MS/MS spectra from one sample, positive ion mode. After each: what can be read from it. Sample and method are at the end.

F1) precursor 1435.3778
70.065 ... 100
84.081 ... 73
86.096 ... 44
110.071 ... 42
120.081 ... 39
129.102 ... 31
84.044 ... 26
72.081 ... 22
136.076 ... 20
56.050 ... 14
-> Small ions: 136.076 C8H10NO+, 129.102 C6H13N2O+, 120.081 C8H10N+, 110.071 C5H8N3+, 86.096 C5H12N+, 84.081 C5H10N+, 84.044 C4H6NO+, 72.081 C4H10N+, 70.065 C4H8N+, 56.050 C3H6N+. No confident formula. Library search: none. Retention 7.2 min.

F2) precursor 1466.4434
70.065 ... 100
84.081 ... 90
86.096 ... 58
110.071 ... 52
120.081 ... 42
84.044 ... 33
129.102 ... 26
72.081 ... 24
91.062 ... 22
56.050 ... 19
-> Small ions: 129.102 C6H13N2O+, 120.081 C8H10N+, 110.071 C5H8N3+, 86.096 C5H12N+, 84.081 C5H10N+, 84.044 C4H6NO+, 72.081 C4H10N+, 70.065 C4H8N+, 56.050 C3H6N+. No confident formula. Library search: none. Retention 7.3 min.

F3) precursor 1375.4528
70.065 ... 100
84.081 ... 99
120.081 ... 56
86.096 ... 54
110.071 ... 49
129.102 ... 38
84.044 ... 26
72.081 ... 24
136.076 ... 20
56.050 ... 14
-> Small ions: 136.076 C8H10NO+, 129.102 C6H13N2O+, 120.081 C8H10N+, 110.071 C5H8N3+, 86.096 C5H12N+, 84.081 C5H10N+, 84.044 C4H6NO+, 72.081 C4H10N+, 70.065 C4H8N+, 56.050 C3H6N+. No confident formula. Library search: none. Retention 7.0 min.

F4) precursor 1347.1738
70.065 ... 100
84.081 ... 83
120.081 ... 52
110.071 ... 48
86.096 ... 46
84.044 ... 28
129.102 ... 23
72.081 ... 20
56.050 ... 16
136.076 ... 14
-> Small ions: 136.076 C8H10NO+, 129.102 C6H13N2O+, 120.081 C8H10N+, 110.071 C5H8N3+, 86.096 C5H12N+, 84.081 C5H10N+, 84.044 C4H6NO+, 72.081 C4H10N+, 70.065 C4H8N+, 56.050 C3H6N+. No confident formula. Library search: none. Retention 7.2 min.

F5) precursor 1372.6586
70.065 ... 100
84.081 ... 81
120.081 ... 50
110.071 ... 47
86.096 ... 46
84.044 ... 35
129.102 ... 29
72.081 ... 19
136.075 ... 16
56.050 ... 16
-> Small ions: 136.075 C8H10NO+, 129.102 C6H13N2O+, 120.081 C8H10N+, 110.071 C5H8N3+, 86.096 C5H12N+, 84.081 C5H10N+, 84.044 C4H6NO+, 72.081 C4H10N+, 70.065 C4H8N+, 56.050 C3H6N+. No confident formula. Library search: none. Retention 6.8 min.

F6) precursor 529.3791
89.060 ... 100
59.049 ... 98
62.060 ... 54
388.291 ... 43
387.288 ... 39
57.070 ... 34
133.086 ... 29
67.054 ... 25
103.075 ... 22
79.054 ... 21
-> Small ions: 133.086 C6H13O3+, 103.075 C5H11O2+, 89.060 C4H9O2+, 79.054 C6H7+, 67.054 C5H7+, 62.060 C2H8NO+, 59.049 C3H7O+, 57.070 C4H9+. No confident formula. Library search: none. Retention 7.5 min.

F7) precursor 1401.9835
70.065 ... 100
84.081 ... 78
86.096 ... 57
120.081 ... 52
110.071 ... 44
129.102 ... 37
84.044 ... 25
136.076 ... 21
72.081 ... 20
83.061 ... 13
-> Small ions: 136.076 C8H10NO+, 129.102 C6H13N2O+, 120.081 C8H10N+, 110.071 C5H8N3+, 86.096 C5H12N+, 84.081 C5H10N+, 84.044 C4H6NO+, 83.061 C4H7N2+, 72.081 C4H10N+, 70.065 C4H8N+. No confident formula. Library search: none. Retention 7.1 min.

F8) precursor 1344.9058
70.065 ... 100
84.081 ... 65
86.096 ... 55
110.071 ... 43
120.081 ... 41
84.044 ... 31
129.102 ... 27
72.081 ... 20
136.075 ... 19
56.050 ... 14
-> Small ions: 136.075 C8H10NO+, 129.102 C6H13N2O+, 120.081 C8H10N+, 110.071 C5H8N3+, 86.096 C5H12N+, 84.081 C5H10N+, 84.044 C4H6NO+, 72.081 C4H10N+, 70.065 C4H8N+, 56.050 C3H6N+. No confident formula. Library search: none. Retention 6.9 min.

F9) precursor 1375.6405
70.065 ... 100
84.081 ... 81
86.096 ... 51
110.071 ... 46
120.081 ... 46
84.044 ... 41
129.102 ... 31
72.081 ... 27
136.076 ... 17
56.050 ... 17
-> Small ions: 136.076 C8H10NO+, 129.102 C6H13N2O+, 120.081 C8H10N+, 110.071 C5H8N3+, 86.096 C5H12N+, 84.081 C5H10N+, 84.044 C4H6NO+, 72.081 C4H10N+, 70.065 C4H8N+, 56.050 C3H6N+. No confident formula. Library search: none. Retention 7.1 min.

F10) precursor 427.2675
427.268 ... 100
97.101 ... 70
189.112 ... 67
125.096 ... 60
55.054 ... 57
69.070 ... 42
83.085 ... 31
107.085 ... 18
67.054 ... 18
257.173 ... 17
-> Best ion formula, uncertain: C23H39O7+. (p = 0.51). Retention 6.8 min.
Assigned peaks: 55.054: C4H7+; 67.054: C5H7+; 69.070: C5H9+; 83.085: C6H11+; 97.101: C7H13+; 107.085: C8H11+; 125.096: C8H13O+; 189.112: C9H17O4+; 427.268: C23H39O7+ precursor

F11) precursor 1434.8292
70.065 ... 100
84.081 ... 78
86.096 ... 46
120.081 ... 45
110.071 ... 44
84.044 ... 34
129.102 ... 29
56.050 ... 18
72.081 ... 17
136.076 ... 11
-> Small ions: 136.076 C8H10NO+, 129.102 C6H13N2O+, 120.081 C8H10N+, 110.071 C5H8N3+, 86.096 C5H12N+, 84.081 C5H10N+, 84.044 C4H6NO+, 72.081 C4H10N+, 70.065 C4H8N+, 56.050 C3H6N+. No confident formula. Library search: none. Retention 7.1 min.

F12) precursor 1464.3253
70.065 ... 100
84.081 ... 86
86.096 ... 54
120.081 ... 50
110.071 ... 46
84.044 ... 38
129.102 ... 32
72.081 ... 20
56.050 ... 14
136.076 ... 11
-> Small ions: 136.076 C8H10NO+, 129.102 C6H13N2O+, 120.081 C8H10N+, 110.071 C5H8N3+, 86.096 C5H12N+, 84.081 C5H10N+, 84.044 C4H6NO+, 72.081 C4H10N+, 70.065 C4H8N+, 56.050 C3H6N+. No confident formula. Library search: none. Retention 7.2 min.

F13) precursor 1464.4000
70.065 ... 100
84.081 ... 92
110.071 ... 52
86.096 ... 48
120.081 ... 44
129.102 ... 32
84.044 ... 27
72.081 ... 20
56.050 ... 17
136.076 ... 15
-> Small ions: 136.076 C8H10NO+, 129.102 C6H13N2O+, 120.081 C8H10N+, 110.071 C5H8N3+, 86.096 C5H12N+, 84.081 C5H10N+, 84.044 C4H6NO+, 72.081 C4H10N+, 70.065 C4H8N+, 56.050 C3H6N+. No confident formula. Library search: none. Retention 6.9 min.

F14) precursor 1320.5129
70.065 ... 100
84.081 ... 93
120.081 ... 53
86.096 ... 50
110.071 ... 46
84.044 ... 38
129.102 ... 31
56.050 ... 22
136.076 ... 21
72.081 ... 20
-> Small ions: 136.076 C8H10NO+, 129.102 C6H13N2O+, 120.081 C8H10N+, 110.071 C5H8N3+, 86.096 C5H12N+, 84.081 C5H10N+, 84.044 C4H6NO+, 72.081 C4H10N+, 70.065 C4H8N+, 56.050 C3H6N+. No confident formula. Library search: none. Retention 7.2 min.

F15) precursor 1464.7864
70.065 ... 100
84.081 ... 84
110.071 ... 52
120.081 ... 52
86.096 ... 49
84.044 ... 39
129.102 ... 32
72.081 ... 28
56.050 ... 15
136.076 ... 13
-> Small ions: 136.076 C8H10NO+, 129.102 C6H13N2O+, 120.081 C8H10N+, 110.071 C5H8N3+, 86.096 C5H12N+, 84.081 C5H10N+, 84.044 C4H6NO+, 72.081 C4H10N+, 70.065 C4H8N+, 56.050 C3H6N+. No confident formula. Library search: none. Retention 7.0 min.

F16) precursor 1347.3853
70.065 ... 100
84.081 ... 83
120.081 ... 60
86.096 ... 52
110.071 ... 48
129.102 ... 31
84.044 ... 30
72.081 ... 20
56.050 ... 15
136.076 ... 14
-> Small ions: 136.076 C8H10NO+, 129.102 C6H13N2O+, 120.081 C8H10N+, 110.071 C5H8N3+, 86.096 C5H12N+, 84.081 C5H10N+, 84.044 C4H6NO+, 72.081 C4H10N+, 70.065 C4H8N+, 56.050 C3H6N+. No confident formula. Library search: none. Retention 6.9 min.

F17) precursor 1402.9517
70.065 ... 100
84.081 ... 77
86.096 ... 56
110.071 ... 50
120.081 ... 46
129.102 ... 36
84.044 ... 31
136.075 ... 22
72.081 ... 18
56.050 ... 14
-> Small ions: 136.075 C8H10NO+, 129.102 C6H13N2O+, 120.081 C8H10N+, 110.071 C5H8N3+, 86.096 C5H12N+, 84.081 C5H10N+, 84.044 C4H6NO+, 72.081 C4H10N+, 70.065 C4H8N+, 56.050 C3H6N+. No confident formula. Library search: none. Retention 6.7 min.

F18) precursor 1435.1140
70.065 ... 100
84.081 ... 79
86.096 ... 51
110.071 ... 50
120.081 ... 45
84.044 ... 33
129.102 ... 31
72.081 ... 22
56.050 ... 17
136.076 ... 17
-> Small ions: 136.076 C8H10NO+, 129.102 C6H13N2O+, 120.081 C8H10N+, 110.071 C5H8N3+, 86.096 C5H12N+, 84.081 C5H10N+, 84.044 C4H6NO+, 72.081 C4H10N+, 70.065 C4H8N+, 56.050 C3H6N+. No confident formula. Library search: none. Retention 6.9 min.

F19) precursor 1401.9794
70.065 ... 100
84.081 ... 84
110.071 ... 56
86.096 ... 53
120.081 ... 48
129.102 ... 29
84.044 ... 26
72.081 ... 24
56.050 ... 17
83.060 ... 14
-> Small ions: 129.102 C6H13N2O+, 120.081 C8H10N+, 110.071 C5H8N3+, 86.096 C5H12N+, 84.081 C5H10N+, 84.044 C4H6NO+, 83.060 C4H7N2+, 72.081 C4H10N+, 70.065 C4H8N+, 56.050 C3H6N+. No confident formula. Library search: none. Retention 6.7 min.

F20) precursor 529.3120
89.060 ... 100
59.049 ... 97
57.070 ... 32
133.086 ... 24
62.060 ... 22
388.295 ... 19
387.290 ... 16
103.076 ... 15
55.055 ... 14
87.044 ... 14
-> A weak lead: LPE 22:5, C27H46NO7P, [M+H]+. What was isolated is the M+1 isotope of that ion. (p = 0.62). Retention 7.5 min.

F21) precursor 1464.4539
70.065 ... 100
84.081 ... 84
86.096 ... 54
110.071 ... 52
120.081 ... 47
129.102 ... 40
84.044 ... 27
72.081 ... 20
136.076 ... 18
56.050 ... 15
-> Small ions: 136.076 C8H10NO+, 129.102 C6H13N2O+, 120.081 C8H10N+, 110.071 C5H8N3+, 86.096 C5H12N+, 84.081 C5H10N+, 84.044 C4H6NO+, 72.081 C4H10N+, 70.065 C4H8N+, 56.050 C3H6N+. No confident formula. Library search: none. Retention 6.8 min.

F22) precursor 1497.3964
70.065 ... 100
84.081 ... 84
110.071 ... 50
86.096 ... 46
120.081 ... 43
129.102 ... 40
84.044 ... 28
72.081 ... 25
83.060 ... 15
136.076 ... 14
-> Small ions: 136.076 C8H10NO+, 129.102 C6H13N2O+, 120.081 C8H10N+, 110.071 C5H8N3+, 86.096 C5H12N+, 84.081 C5H10N+, 84.044 C4H6NO+, 83.060 C4H7N2+, 72.081 C4H10N+, 70.065 C4H8N+. No confident formula. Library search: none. Retention 6.7 min.

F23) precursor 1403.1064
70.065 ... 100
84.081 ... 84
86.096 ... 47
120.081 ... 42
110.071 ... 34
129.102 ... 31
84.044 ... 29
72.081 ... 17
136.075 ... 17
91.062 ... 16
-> Small ions: 136.075 C8H10NO+, 129.102 C6H13N2O+, 120.081 C8H10N+, 110.071 C5H8N3+, 86.096 C5H12N+, 84.081 C5H10N+, 84.044 C4H6NO+, 72.081 C4H10N+, 70.065 C4H8N+. No confident formula. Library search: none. Retention 7.1 min.

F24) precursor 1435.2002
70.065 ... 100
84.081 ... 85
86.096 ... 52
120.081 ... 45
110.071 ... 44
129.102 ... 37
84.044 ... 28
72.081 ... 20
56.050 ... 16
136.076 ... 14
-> Small ions: 136.076 C8H10NO+, 129.102 C6H13N2O+, 120.081 C8H10N+, 110.071 C5H8N3+, 86.096 C5H12N+, 84.081 C5H10N+, 84.044 C4H6NO+, 72.081 C4H10N+, 70.065 C4H8N+, 56.050 C3H6N+. No confident formula. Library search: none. Retention 6.8 min.

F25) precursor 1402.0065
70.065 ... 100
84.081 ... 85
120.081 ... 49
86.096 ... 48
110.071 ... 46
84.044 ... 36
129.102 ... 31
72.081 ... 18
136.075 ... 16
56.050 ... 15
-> Small ions: 136.075 C8H10NO+, 129.102 C6H13N2O+, 120.081 C8H10N+, 110.071 C5H8N3+, 86.096 C5H12N+, 84.081 C5H10N+, 84.044 C4H6NO+, 72.081 C4H10N+, 70.065 C4H8N+, 56.050 C3H6N+. No confident formula. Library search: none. Retention 7.2 min.

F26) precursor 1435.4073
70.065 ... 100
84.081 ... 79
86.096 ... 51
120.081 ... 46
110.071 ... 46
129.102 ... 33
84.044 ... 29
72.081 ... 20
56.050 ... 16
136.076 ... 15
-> Small ions: 136.076 C8H10NO+, 129.102 C6H13N2O+, 120.081 C8H10N+, 110.071 C5H8N3+, 86.096 C5H12N+, 84.081 C5H10N+, 84.044 C4H6NO+, 72.081 C4H10N+, 70.065 C4H8N+, 56.050 C3H6N+. No confident formula. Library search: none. Retention 6.8 min.

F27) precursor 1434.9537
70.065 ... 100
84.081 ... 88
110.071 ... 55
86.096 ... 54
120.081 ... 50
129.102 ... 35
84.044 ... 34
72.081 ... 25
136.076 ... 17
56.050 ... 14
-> Small ions: 136.076 C8H10NO+, 129.102 C6H13N2O+, 120.081 C8H10N+, 110.071 C5H8N3+, 86.096 C5H12N+, 84.081 C5H10N+, 84.044 C4H6NO+, 72.081 C4H10N+, 70.065 C4H8N+, 56.050 C3H6N+. No confident formula. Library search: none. Retention 7.0 min.

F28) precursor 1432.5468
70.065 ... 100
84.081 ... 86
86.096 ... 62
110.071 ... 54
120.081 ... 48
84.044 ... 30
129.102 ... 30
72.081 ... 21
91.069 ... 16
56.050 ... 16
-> Small ions: 129.102 C6H13N2O+, 120.081 C8H10N+, 110.071 C5H8N3+, 86.096 C5H12N+, 84.081 C5H10N+, 84.044 C4H6NO+, 72.081 C4H10N+, 70.065 C4H8N+, 56.050 C3H6N+. No confident formula. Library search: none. Retention 7.2 min.

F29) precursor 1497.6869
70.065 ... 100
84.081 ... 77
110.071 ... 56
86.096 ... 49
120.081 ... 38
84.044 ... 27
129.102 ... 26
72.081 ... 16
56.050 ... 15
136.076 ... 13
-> Small ions: 136.076 C8H10NO+, 129.102 C6H13N2O+, 120.081 C8H10N+, 110.071 C5H8N3+, 86.096 C5H12N+, 84.081 C5H10N+, 84.044 C4H6NO+, 72.081 C4H10N+, 70.065 C4H8N+, 56.050 C3H6N+. No confident formula. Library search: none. Retention 7.2 min.

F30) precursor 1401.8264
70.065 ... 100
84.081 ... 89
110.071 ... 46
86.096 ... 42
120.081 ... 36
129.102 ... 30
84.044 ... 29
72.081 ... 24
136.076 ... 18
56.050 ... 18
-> Small ions: 136.076 C8H10NO+, 129.102 C6H13N2O+, 120.081 C8H10N+, 110.071 C5H8N3+, 86.096 C5H12N+, 84.081 C5H10N+, 84.044 C4H6NO+, 72.081 C4H10N+, 70.065 C4H8N+, 56.050 C3H6N+. No confident formula. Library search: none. Retention 7.1 min.

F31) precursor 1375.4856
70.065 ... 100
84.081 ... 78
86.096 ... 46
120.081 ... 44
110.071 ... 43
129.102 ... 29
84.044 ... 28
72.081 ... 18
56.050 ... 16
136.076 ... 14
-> Small ions: 136.076 C8H10NO+, 129.102 C6H13N2O+, 120.081 C8H10N+, 110.071 C5H8N3+, 86.096 C5H12N+, 84.081 C5H10N+, 84.044 C4H6NO+, 72.081 C4H10N+, 70.065 C4H8N+, 56.050 C3H6N+. No confident formula. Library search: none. Retention 7.0 min.

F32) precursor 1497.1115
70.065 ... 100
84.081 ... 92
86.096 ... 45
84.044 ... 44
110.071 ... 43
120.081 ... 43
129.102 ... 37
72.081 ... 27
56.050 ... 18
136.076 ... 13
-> Small ions: 136.076 C8H10NO+, 129.102 C6H13N2O+, 120.081 C8H10N+, 110.071 C5H8N3+, 86.096 C5H12N+, 84.081 C5H10N+, 84.044 C4H6NO+, 72.081 C4H10N+, 70.065 C4H8N+, 56.050 C3H6N+. No confident formula. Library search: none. Retention 6.8 min.

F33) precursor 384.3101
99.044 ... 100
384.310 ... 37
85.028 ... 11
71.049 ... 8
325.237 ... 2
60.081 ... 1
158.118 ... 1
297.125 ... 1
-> The ion is C22H42NO4+. A better scan would help confirm this. (p = 0.95). Retention 6.8 min.
Assigned peaks: 71.049: C4H7O+; 85.028: C4H5O2+; 99.044: C5H7O2+; 384.310: C22H42NO4+ precursor

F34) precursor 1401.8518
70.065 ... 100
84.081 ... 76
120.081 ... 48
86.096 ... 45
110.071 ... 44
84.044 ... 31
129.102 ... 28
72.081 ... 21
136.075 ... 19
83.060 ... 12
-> Small ions: 136.075 C8H10NO+, 129.102 C6H13N2O+, 120.081 C8H10N+, 110.071 C5H8N3+, 86.096 C5H12N+, 84.081 C5H10N+, 84.044 C4H6NO+, 83.060 C4H7N2+, 72.081 C4H10N+, 70.065 C4H8N+. No confident formula. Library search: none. Retention 6.9 min.

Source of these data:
Sample origin: Mus musculus
Instrument: Q Exactive
Study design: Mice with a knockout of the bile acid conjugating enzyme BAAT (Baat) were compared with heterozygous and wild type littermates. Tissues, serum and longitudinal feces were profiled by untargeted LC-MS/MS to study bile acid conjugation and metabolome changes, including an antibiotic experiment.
Material: blood serum
Extract: 70% methanol
Genotype: Baat knockout
Dataset: BAAT knockout mouse metabolome
Tags: Mouse, bile acid, BAAT
MassIVE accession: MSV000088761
